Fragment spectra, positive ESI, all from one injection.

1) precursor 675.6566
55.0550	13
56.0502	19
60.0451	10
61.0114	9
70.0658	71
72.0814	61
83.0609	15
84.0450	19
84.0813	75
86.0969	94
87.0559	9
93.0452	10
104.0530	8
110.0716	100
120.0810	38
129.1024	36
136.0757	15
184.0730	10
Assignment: Small ions: 120.0810 C8H10N+, 110.0716 C5H8N3+, 93.0452 C5H5N2+, 87.0559 C3H7N2O+, 86.0969 C5H12N+, 84.0813 C5H10N+, 84.0450 C4H6NO+, 83.0609 C4H7N2+, 72.0814 C4H10N+, 70.0658 C4H8N+, 60.0451 C2H6NO+, 56.0502 C3H6N+, 55.0550 C4H7+. Commonly read as 120.0810 (phenylalanine immonium), 110.0716 (histidine immonium), 84.0813 (lysine or pipecolate immonium), though other structures fit. RT = 5.8 min

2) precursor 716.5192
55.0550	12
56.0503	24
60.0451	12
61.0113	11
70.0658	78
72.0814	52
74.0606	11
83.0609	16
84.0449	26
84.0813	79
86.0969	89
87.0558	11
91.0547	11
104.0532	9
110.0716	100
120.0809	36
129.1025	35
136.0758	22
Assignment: Best ion formula, uncertain: C39H75NO8P+. RT = 5.8 min.
Peak assignments: 55.0550 C4H7+; 56.0503 C3H6N+; 60.0451 C2H6NO+; 70.0658 C4H8N+; 72.0814 C4H10N+; 74.0606 C3H8NO+; 84.0449 C4H6NO+; 84.0813 C5H10N+; 86.0969 C5H12N+; 91.0547 C7H7+; 120.0809 C8H10N+; 136.0758 C8H10NO+

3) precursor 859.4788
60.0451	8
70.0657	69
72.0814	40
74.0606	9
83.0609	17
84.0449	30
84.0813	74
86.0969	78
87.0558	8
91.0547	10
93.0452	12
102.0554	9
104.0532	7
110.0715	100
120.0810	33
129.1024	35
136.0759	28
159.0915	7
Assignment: Small ions: 159.0915 C10H11N2+, 120.0810 C8H10N+, 110.0715 C5H8N3+, 102.0554 C4H8NO2+, 93.0452 C5H5N2+, 91.0547 C7H7+, 87.0558 C3H7N2O+, 86.0969 C5H12N+, 84.0813 C5H10N+, 84.0449 C4H6NO+, 83.0609 C4H7N2+, 74.0606 C3H8NO+, 72.0814 C4H10N+, 70.0657 C4H8N+, 60.0451 C2H6NO+. Commonly read as 120.0810 (phenylalanine immonium), 110.0715 (histidine immonium), 84.0813 (lysine or pipecolate immonium), though other structures fit. RT = 5.8 min

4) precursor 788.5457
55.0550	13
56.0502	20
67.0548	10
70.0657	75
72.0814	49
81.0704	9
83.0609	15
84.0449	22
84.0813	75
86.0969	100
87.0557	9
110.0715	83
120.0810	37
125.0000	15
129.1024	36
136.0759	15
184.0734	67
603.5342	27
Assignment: Probably PS 36:2, C42H78NO10P, as [M+H]+. RT = 5.8 min.
Peak assignments: 55.0550 C4H7+; 56.0502 C3H6N+; 67.0548 C5H7+; 70.0657 C4H8N+; 72.0814 C4H10N+; 81.0704 C6H9+; 84.0449 C4H6NO+; 84.0813 C5H10N+; 86.0969 C5H12N+; 120.0810 C8H10N+; 125.0000 C2H6O4P+; 136.0759 C8H10NO+; 184.0734 C5H15NO4P+; 603.5342 C39H71O4+

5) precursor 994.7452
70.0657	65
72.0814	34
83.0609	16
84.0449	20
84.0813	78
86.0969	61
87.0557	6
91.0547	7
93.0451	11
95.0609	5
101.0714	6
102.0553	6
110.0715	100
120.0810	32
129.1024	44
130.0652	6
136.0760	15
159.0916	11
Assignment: Small ions: 159.0916 C10H11N2+, 136.0760 C8H10NO+, 130.0652 C9H8N+, 120.0810 C8H10N+, 110.0715 C5H8N3+, 102.0553 C4H8NO2+, 101.0714 C4H9N2O+, 95.0609 C5H7N2+, 93.0451 C5H5N2+, 91.0547 C7H7+, 87.0557 C3H7N2O+, 86.0969 C5H12N+, 84.0813 C5H10N+, 84.0449 C4H6NO+, 83.0609 C4H7N2+, 72.0814 C4H10N+, 70.0657 C4H8N+. Commonly read as 136.0760 (tyrosine immonium), 120.0810 (phenylalanine immonium), 110.0715 (histidine immonium), though other structures fit. RT = 5.8 min

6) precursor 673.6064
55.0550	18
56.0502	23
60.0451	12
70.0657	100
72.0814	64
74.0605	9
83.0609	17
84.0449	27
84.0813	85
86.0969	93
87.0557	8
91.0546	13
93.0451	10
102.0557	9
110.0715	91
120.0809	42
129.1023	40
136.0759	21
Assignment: Small ions: 120.0809 C8H10N+, 110.0715 C5H8N3+, 102.0557 C4H8NO2+, 93.0451 C5H5N2+, 91.0546 C7H7+, 87.0557 C3H7N2O+, 86.0969 C5H12N+, 84.0813 C5H10N+, 84.0449 C4H6NO+, 83.0609 C4H7N2+, 74.0605 C3H8NO+, 72.0814 C4H10N+, 70.0657 C4H8N+, 60.0451 C2H6NO+, 56.0502 C3H6N+, 55.0550 C4H7+. Commonly read as 120.0809 (phenylalanine immonium), 110.0715 (histidine immonium), 84.0813 (lysine or pipecolate immonium), though other structures fit. RT = 5.8 min

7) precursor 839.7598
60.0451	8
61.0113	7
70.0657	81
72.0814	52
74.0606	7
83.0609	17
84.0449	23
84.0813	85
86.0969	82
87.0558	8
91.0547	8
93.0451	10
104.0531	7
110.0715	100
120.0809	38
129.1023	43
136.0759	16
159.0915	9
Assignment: Small ions: 159.0915 C10H11N2+, 120.0809 C8H10N+, 110.0715 C5H8N3+, 93.0451 C5H5N2+, 91.0547 C7H7+, 87.0558 C3H7N2O+, 86.0969 C5H12N+, 84.0813 C5H10N+, 84.0449 C4H6NO+, 83.0609 C4H7N2+, 74.0606 C3H8NO+, 72.0814 C4H10N+, 70.0657 C4H8N+, 60.0451 C2H6NO+. Commonly read as 120.0809 (phenylalanine immonium), 110.0715 (histidine immonium), 84.0813 (lysine or pipecolate immonium), though other structures fit. RT = 5.8 min

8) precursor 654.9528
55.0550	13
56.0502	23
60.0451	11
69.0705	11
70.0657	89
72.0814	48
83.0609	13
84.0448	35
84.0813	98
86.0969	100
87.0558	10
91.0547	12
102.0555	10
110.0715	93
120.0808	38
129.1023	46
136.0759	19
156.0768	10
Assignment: Small ions: 156.0768 C6H10N3O2+, 120.0808 C8H10N+, 110.0715 C5H8N3+, 102.0555 C4H8NO2+, 91.0547 C7H7+, 87.0558 C3H7N2O+, 86.0969 C5H12N+, 84.0813 C5H10N+, 84.0448 C4H6NO+, 83.0609 C4H7N2+, 72.0814 C4H10N+, 70.0657 C4H8N+, 69.0705 C5H9+, 60.0451 C2H6NO+, 56.0502 C3H6N+, 55.0550 C4H7+. Commonly read as 120.0808 (phenylalanine immonium), 110.0715 (histidine immonium), 84.0813 (lysine or pipecolate immonium), though other structures fit. RT = 5.9 min

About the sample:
Species: Golden Syrian hamster
MS platform: Q Exactive Plus
Treatment: antibiotics
Method: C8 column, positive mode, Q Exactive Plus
Material: spleen
Health: infected with Leishmania donovani
Project: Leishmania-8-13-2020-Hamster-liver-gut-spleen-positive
